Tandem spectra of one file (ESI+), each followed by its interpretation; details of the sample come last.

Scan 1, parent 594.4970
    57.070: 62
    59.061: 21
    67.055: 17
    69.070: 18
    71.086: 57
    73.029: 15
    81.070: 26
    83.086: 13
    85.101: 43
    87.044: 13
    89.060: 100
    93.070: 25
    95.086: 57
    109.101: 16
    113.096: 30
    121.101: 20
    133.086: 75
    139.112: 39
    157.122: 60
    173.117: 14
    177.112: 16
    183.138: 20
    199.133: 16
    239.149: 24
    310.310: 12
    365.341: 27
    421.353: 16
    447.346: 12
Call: Best ion formula, uncertain: C32H68NO8+. Another ion of the same compound would help confirm this. Elutes at 5.5 min.
Peaks: 57.070 C4H9+; 67.055 C5H7+; 69.070 C5H9+; 71.086 C5H11+; 73.029 C3H5O2+; 81.070 C6H9+; 83.086 C6H11+; 85.101 C6H13+; 87.044 C4H7O2+; 93.070 C7H9+; 95.086 C7H11+; 109.101 C8H13+; 113.096 C7H13O+; 121.101 C9H13+; 139.112 C9H15O+; 157.122 C9H17O2+; 173.117 C9H17O3+; 183.138 C11H19O2+; 199.133 C11H19O3+; 239.149 C10H23O6+; 310.310 C20H40NO+; 421.353 C23H49O6+

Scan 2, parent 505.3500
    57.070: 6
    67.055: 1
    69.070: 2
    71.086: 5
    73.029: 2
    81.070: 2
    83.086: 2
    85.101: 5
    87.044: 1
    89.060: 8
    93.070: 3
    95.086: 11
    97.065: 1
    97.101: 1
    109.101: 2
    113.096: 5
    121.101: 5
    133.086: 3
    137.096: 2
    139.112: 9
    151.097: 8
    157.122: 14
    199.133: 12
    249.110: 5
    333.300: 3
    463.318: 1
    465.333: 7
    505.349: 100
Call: Best ion formula, uncertain: C30H49O6+. A better scan would help confirm this. Elutes at 5.5 min.
Peaks: 57.070 C4H9+; 67.055 C5H7+; 69.070 C5H9+; 71.086 C5H11+; 73.029 C3H5O2+; 81.070 C6H9+; 83.086 C6H11+; 85.101 C6H13+; 87.044 C4H7O2+; 93.070 C7H9+; 95.086 C7H11+; 97.065 C6H9O+; 97.101 C7H13+; 109.101 C8H13+; 113.096 C7H13O+; 121.101 C9H13+; 137.096 C9H13O+; 139.112 C9H15O+; 151.097 C6H15O4+; 157.122 C9H17O2+; 199.133 C11H19O3+; 333.300 C19H41O4+; 505.349 precursor

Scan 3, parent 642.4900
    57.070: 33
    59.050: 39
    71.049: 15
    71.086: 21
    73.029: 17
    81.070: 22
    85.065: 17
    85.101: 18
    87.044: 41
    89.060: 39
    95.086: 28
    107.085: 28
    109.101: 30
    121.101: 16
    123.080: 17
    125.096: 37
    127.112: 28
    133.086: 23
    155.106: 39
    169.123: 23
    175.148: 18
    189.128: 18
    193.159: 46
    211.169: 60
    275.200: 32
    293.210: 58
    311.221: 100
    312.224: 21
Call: Ranked ion formulas (unconfirmed): C36H68NO8+ (96% of fragment height). Fragments with one fitting formula: 121.101 C9H13+, 109.101 C8H13+, 107.085 C8H11+, 95.086 C7H11+, 89.060 C4H9O2+, 87.044 C4H7O2+, 85.101 C6H13+, 81.070 C6H9+, 73.029 C3H5O2+, 71.086 C5H11+, 71.049 C4H7O+, 59.050 C3H7O+, 57.070 C4H9+. Elutes at 5.5 min.

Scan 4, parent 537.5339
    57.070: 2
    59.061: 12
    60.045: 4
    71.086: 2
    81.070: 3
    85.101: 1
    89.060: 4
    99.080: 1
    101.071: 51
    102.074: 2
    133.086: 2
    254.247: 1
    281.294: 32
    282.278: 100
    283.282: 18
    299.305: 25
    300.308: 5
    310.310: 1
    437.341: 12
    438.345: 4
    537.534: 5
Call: Tentatively N-[2-(hexadecanoylamino)ethyl]hexadecanamide, CCCCCCCCCCCCCCCC(=O)NCCNC(=O)CCCCCCCCCCCCCCC or a related isomer (C34H68N2O2, [M+H]+). Class: Fatty Acyls. Elutes at 5.5 min.
Peaks: 59.061 C2H7N2+; 101.071 C4H9N2O+; 281.294 C18H37N2+; 282.278 C18H36NO+; 299.305 C18H39N2O+; 537.534 precursor
Ranked candidates for C34H68N2O2 [M+H]+: N-[2-(hexadecanoylamino)ethyl]hexadecanamide, CCCCCCCCCCCCCCCC(=O)NCCNC(=O)CCCCCCCCCCCCCCC 64%; none of these 36%

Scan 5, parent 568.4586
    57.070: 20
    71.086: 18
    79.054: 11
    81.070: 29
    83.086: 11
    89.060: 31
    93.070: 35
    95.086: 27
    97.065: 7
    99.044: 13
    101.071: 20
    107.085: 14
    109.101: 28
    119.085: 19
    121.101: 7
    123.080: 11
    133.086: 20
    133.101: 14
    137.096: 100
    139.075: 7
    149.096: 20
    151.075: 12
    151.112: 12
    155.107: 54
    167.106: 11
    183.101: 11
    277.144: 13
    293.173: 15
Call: Fragments with one fitting formula: 133.101 C10H13+, 121.101 C9H13+, 119.085 C9H11+, 109.101 C8H13+, 107.085 C8H11+, 101.071 C4H9N2O+, 95.086 C7H11+, 93.070 C7H9+, 89.060 C4H9O2+, 83.086 C6H11+, 81.070 C6H9+, 79.054 C6H7+, 71.086 C5H11+, 57.070 C4H9+. Elutes at 5.7 min.

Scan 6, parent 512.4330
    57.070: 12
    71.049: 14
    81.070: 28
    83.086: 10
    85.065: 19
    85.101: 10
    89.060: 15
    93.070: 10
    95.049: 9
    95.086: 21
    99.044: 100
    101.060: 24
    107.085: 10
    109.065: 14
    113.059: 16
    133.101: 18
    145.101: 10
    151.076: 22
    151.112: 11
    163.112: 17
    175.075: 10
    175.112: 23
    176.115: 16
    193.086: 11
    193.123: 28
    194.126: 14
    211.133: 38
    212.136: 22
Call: Best ion formula, uncertain: C30H58NO5+. A better scan would help confirm this. Elutes at 5.7 min.
Peaks: 57.070 C4H9+; 71.049 C4H7O+; 81.070 C6H9+; 83.086 C6H11+; 85.065 C5H9O+; 85.101 C6H13+; 93.070 C7H9+; 95.049 C6H7O+; 95.086 C7H11+; 99.044 C5H7O2+; 101.060 C5H9O2+; 107.085 C8H11+; 109.065 C7H9O+; 113.059 C6H9O2+; 133.101 C10H13+; 145.101 C11H13+; 151.076 C9H11O2+; 151.112 C10H15O+; 163.112 C11H15O+; 175.075 C11H11O2+; 175.112 C12H15O+; 193.086 C11H13O3+; 193.123 C12H17O2+; 211.133 C12H19O3+

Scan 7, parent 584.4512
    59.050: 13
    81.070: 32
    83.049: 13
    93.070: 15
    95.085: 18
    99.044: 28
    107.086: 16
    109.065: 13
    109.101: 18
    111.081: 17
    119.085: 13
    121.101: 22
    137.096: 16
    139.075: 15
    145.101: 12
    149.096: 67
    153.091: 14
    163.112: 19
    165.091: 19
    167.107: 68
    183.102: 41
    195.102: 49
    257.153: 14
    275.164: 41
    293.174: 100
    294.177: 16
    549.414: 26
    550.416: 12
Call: Best ion formula, uncertain: C33H62NO7+. Elutes at 5.7 min.
Peaks: 59.050 C3H7O+; 81.070 C6H9+; 83.049 C5H7O+; 93.070 C7H9+; 95.085 C7H11+; 99.044 C5H7O2+; 107.086 C8H11+; 109.065 C7H9O+; 109.101 C8H13+; 111.081 C7H11O+; 119.085 C9H11+; 121.101 C9H13+; 137.096 C9H13O+; 139.075 C8H11O2+; 145.101 C11H13+; 149.096 C10H13O+; 153.091 C9H13O2+; 163.112 C11H15O+; 165.091 C10H13O2+; 167.107 C10H15O2+; 183.102 C10H15O3+; 195.102 C11H15O3+; 257.153 C17H21O2+; 275.164 C17H23O3+; 293.174 C17H25O4+; 549.414 C33H57O6+ (loss of H2O + NH3)

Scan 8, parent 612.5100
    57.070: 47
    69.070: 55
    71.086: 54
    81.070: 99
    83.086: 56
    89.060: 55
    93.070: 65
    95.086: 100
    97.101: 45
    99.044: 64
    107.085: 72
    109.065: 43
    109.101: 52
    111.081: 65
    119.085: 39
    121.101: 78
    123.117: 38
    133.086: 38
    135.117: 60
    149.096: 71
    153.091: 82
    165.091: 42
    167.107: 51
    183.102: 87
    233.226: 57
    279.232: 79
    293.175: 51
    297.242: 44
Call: Fragments with one fitting formula: 135.117 C10H15+, 123.117 C9H15+, 121.101 C9H13+, 119.085 C9H11+, 111.081 C7H11O+, 109.101 C8H13+, 107.085 C8H11+, 97.101 C7H13+, 95.086 C7H11+, 93.070 C7H9+, 89.060 C4H9O2+, 83.086 C6H11+, 81.070 C6H9+, 71.086 C5H11+, 69.070 C5H9+, 57.070 C4H9+. Elutes at 5.7 min.

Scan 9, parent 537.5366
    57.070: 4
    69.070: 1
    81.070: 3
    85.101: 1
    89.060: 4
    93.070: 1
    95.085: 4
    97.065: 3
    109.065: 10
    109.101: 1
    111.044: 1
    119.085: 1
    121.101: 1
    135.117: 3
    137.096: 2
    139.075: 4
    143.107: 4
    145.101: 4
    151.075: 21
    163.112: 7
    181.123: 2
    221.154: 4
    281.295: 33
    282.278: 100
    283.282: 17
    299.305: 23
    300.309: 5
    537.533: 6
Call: Tentatively N-[2-(hexadecanoylamino)ethyl]hexadecanamide, CCCCCCCCCCCCCCCC(=O)NCCNC(=O)CCCCCCCCCCCCCCC or a related isomer (C34H68N2O2, [M+H]+). Elutes at 5.7 min.
Peaks: 109.065 C7H9O+; 145.101 C11H13+; 151.075 C9H11O2+; 163.112 C11H15O+; 281.295 C18H37N2+; 282.278 C18H36NO+; 299.305 C18H39N2O+; 537.533 precursor
Ranked candidates for C34H68N2O2 [M+H]+: N-[2-(hexadecanoylamino)ethyl]hexadecanamide, CCCCCCCCCCCCCCCC(=O)NCCNC(=O)CCCCCCCCCCCCCCC 69%; 2-hexyl-N-[2-(2-hexyldecanoylamino)ethyl]decanamide, CCCCCCCCC(CCCCCC)C(=O)NCCNC(=O)C(CCCCCC)CCCCCCCC 4%; none of these 27%

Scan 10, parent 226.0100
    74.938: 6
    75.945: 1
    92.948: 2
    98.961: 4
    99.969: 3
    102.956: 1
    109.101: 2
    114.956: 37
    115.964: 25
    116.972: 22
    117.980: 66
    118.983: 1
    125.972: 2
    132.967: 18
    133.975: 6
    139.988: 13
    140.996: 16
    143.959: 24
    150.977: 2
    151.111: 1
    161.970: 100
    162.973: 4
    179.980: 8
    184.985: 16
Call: Reads as inorganic or metal-containing ion. Elutes at 5.8 min.

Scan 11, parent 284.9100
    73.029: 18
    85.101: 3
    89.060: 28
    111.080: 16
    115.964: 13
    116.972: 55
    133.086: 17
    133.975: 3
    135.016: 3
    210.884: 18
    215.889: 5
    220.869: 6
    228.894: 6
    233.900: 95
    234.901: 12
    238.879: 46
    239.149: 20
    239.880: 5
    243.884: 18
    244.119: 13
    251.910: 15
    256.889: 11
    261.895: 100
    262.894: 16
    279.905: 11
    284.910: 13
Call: Reads as inorganic or metal-containing ion. Elutes at 5.8 min.

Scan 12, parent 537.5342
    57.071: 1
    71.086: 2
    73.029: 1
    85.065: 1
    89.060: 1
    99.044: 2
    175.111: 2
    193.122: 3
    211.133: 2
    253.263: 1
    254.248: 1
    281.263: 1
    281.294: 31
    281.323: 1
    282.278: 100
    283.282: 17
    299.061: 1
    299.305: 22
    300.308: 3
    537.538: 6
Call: Tentatively N-[2-(hexadecanoylamino)ethyl]hexadecanamide, CCCCCCCCCCCCCCCC(=O)NCCNC(=O)CCCCCCCCCCCCCCC or a related isomer (C34H68N2O2, [M+H]+). Class: Fatty Acyls. Elutes at 5.9 min.
Peaks: 281.294 C18H37N2+; 282.278 C18H36NO+; 299.305 C18H39N2O+; 537.538 precursor
Ranked candidates for C34H68N2O2 [M+H]+: N-[2-(hexadecanoylamino)ethyl]hexadecanamide, CCCCCCCCCCCCCCCC(=O)NCCNC(=O)CCCCCCCCCCCCCCC 68%; none of these 32%

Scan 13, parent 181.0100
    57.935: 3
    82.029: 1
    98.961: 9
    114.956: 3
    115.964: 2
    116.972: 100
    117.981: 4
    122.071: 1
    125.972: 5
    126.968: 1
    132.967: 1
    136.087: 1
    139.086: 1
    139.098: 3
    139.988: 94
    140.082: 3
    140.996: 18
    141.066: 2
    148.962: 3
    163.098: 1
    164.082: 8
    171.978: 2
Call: Reads as inorganic or metal-containing ion. A better scan would help confirm this. Elutes at 5.9 min.

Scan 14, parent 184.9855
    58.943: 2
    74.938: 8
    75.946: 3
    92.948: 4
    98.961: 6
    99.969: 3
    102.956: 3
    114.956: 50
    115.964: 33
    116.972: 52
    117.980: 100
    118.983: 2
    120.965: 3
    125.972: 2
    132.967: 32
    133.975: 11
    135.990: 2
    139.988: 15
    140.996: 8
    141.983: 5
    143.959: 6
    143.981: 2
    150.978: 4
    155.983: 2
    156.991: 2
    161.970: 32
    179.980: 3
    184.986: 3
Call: Reads as inorganic or metal-containing ion. Elutes at 6.0 min.

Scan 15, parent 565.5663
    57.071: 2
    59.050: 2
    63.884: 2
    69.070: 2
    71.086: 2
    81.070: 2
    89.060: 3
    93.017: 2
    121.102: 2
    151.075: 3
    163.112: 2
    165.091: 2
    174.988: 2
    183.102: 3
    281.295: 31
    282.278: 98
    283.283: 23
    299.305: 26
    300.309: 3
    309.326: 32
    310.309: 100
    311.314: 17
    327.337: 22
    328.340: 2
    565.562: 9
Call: [M+H]+ of C36H72N2O2; probably N-[2-(hexadecanoylamino)ethyl]octadecanamide, CCCCCCCCCCCCCCCCCC(=O)NCCNC(=O)CCCCCCCCCCCCCCC or a near isomer. Elutes at 6.0 min.
Peaks: 281.295 C18H37N2+; 282.278 C18H36NO+; 299.305 C18H39N2O+; 309.326 C20H41N2+; 310.309 C20H40NO+; 327.337 C20H43N2O+; 565.562 precursor
Ranked candidates for C36H72N2O2 [M+H]+: N-[2-(hexadecanoylamino)ethyl]octadecanamide, CCCCCCCCCCCCCCCCCC(=O)NCCNC(=O)CCCCCCCCCCCCCCC 73%; none of these 27%

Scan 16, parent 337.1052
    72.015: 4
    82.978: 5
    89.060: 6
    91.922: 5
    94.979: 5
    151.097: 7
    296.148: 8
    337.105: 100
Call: Best ion formula, uncertain: C18H18NaO5+. A better scan would help confirm this. Elutes at 6.0 min.

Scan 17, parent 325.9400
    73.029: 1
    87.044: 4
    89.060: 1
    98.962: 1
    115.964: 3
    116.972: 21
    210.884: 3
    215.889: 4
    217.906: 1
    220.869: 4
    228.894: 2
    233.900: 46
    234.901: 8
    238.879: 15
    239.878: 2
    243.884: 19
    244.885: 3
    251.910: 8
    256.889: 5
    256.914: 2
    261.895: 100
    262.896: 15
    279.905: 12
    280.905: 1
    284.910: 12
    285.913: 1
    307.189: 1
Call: Reads as inorganic or metal-containing ion. Elutes at 6.1 min.

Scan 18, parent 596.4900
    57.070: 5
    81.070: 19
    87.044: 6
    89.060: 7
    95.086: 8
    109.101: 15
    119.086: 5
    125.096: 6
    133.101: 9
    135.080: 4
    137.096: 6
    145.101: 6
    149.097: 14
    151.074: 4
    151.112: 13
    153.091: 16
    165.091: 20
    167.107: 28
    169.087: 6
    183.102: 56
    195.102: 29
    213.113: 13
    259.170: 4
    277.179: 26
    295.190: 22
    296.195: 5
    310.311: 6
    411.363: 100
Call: C35H66NO6+; most likely C35H62O6 as [M+NH4]+. No structure assigned. Elutes at 6.1 min.
Peaks: 57.070 C4H9+; 81.070 C6H9+; 87.044 C4H7O2+; 95.086 C7H11+; 109.101 C8H13+; 119.086 C9H11+; 125.096 C8H13O+; 133.101 C10H13+; 135.080 C9H11O+; 137.096 C9H13O+; 145.101 C11H13+; 149.097 C10H13O+; 151.074 C9H11O2+; 151.112 C10H15O+; 153.091 C9H13O2+; 165.091 C10H13O2+; 167.107 C10H15O2+; 169.087 C9H13O3+; 183.102 C10H15O3+; 195.102 C11H15O3+; 213.113 C11H17O4+; 259.170 C17H23O2+; 277.179 C17H25O3+; 295.190 C17H27O4+; 310.311 C20H40NO+

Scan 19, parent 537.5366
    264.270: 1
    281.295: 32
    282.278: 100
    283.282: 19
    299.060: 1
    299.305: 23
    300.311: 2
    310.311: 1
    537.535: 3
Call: Tentatively N-[2-(hexadecanoylamino)ethyl]hexadecanamide, CCCCCCCCCCCCCCCC(=O)NCCNC(=O)CCCCCCCCCCCCCCC or a related isomer (C34H68N2O2, [M+H]+). Class: Fatty Acyls. Elutes at 6.1 min.
Peaks: 281.295 C18H37N2+; 282.278 C18H36NO+; 299.305 C18H39N2O+; 537.535 precursor
Ranked candidates for C34H68N2O2 [M+H]+: N-[2-(hexadecanoylamino)ethyl]hexadecanamide, CCCCCCCCCCCCCCCC(=O)NCCNC(=O)CCCCCCCCCCCCCCC 68%; none of these 32%

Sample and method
Species: Homo sapiens
Acquired on: Q Exactive
Method: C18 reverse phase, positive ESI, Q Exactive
Material: oral cavity swab
Extract: ethanol-water (9:1)
Time: day 3
Accession: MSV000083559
